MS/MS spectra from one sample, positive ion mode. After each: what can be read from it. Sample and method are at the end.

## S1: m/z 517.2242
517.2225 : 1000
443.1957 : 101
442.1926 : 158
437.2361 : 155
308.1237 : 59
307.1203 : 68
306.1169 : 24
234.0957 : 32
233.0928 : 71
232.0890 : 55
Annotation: Losses from the precursor: C2H5NO2 to 442.1926. Retention 0.7 min.

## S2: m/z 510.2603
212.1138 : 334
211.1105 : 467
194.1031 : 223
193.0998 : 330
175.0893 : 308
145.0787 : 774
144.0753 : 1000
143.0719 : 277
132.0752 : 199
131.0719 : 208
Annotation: Unknown. Retention 1.1 min.

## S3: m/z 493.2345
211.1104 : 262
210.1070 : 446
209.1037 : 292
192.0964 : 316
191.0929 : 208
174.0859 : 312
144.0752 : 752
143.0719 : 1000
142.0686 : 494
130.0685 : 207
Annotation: No annotation. Retention 1.3 min.

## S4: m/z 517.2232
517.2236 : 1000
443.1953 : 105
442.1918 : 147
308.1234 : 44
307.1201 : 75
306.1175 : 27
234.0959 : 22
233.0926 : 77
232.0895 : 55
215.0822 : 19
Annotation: Losses from the precursor: C2H5NO2 to 442.1918. Retention 1.6 min.

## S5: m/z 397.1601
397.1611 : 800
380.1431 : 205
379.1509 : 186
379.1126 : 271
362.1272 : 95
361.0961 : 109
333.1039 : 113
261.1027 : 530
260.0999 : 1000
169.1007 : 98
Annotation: Formula candidates: C18H25N2O8+ (48% of fragment height). By mass alone: 169.1007 C13H13+. Retention 2.1 min.

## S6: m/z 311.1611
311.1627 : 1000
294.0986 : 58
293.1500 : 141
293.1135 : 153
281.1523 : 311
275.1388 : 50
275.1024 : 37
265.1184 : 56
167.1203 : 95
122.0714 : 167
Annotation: Likely calcium adduct ion: CaC12H28N2O3Na+. (p = 0.55). Retention 2.2 min.

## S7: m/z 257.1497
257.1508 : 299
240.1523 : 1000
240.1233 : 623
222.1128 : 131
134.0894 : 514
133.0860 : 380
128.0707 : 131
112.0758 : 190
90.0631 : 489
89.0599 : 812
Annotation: Ion formula C12H21N2O4+; adduct and structure open. (p = 0.97). Retention 2.3 min.
Peaks: 89.0599: C4H9O2+ | 112.0758: C6H10NO+ | 128.0707: C6H10NO2+ | 133.0860: C6H13O3+ | 222.1128: C12H16NO3+ loss of H2O + NH3 | 240.1233: C12H18NO4+ loss of NH3 | 257.1508: C12H21N2O4+ precursor

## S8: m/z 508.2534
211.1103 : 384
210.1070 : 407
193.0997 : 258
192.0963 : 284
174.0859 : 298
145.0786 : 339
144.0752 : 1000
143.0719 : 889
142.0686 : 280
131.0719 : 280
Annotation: Not annotated. Retention 2.4 min.

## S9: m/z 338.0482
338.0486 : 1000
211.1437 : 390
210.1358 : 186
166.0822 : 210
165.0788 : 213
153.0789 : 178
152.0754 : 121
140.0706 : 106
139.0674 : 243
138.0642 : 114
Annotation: Unassigned. Retention 2.7 min.

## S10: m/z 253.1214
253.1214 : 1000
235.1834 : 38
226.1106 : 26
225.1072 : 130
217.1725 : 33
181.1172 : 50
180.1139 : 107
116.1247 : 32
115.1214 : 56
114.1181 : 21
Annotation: No annotation. Retention 5.4 min.

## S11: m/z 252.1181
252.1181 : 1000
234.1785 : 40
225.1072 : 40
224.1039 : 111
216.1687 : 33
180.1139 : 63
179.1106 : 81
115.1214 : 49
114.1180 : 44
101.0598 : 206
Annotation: Unassigned. Retention 5.4 min.

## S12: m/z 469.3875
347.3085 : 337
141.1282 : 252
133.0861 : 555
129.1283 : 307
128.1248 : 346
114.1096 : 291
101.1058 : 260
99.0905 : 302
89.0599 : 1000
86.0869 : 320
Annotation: By mass alone: 133.0861 C6H13O3+, 89.0599 C4H9O2+. Commonly read as 133.0861 (polyethylene glycol unit), 89.0599 (polyethylene glycol unit), though other structures fit. Retention 5.4 min.

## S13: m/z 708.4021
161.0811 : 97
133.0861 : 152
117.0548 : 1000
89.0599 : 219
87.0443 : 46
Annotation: Tentatively COC(=O)COCCOCCOCCOCCOCCOCCOCCOCCOCCOCCOCCOCCOCC(=O)OC or a related isomer (C30H58O17, [M+NH4]+). Class: Carboxylic acids and derivatives. (p = 0.52). Retention 6.2 min.
Peaks: 87.0443: C4H7O2+ | 89.0599: C4H9O2+ | 117.0548: C5H9O3+ | 133.0861: C6H13O3+ | 161.0811: C7H13O4+
Candidates for C30H58O17 [M+NH4]+, with the chance of each: COC(=O)COCCOCCOCCOCCOCCOCCOCCOCCOCCOCCOCCOCCOCC(=O)OC: 41% | O=C(O)CCOCCOCCOCCOCCOCCOCCOCCOCCOCCOCCOCCOCCOCCC(=O)O: 30% | not listed: 29%

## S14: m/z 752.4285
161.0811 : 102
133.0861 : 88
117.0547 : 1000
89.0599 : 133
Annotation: [M+NH4]+ of C32H62O18; best candidate, uncertain: COC(=O)COCCOCCOCCOCCOCCOCCOCCOCCOCCOCCOCCOCCOCCOCC(=O)OC. Class: Carboxylic acids and derivatives. (p = 0.62). Retention 6.3 min.
Peaks: 89.0599: C4H9O2+ | 117.0547: C5H9O3+ | 133.0861: C6H13O3+ | 161.0811: C7H13O4+
Candidates for C32H62O18 [M+NH4]+, with the chance of each: COC(=O)COCCOCCOCCOCCOCCOCCOCCOCCOCCOCCOCCOCCOCCOCC(=O)OC: 62% | O=C(O)CCOCCOCCOCCOCCOCCOCCOCCOCCOCCOCCOCCOCCOCCOCCC(=O)O: 11% | not listed: 27%

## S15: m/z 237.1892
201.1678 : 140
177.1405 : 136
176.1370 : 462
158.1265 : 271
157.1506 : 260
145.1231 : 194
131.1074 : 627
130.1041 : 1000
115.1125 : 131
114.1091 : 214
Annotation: Losses from the precursor: 2 H2O to 201.1678. Retention 6.4 min.

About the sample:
Source given for the study: environmental samples
Mass spectrometer: Q Exactive
Study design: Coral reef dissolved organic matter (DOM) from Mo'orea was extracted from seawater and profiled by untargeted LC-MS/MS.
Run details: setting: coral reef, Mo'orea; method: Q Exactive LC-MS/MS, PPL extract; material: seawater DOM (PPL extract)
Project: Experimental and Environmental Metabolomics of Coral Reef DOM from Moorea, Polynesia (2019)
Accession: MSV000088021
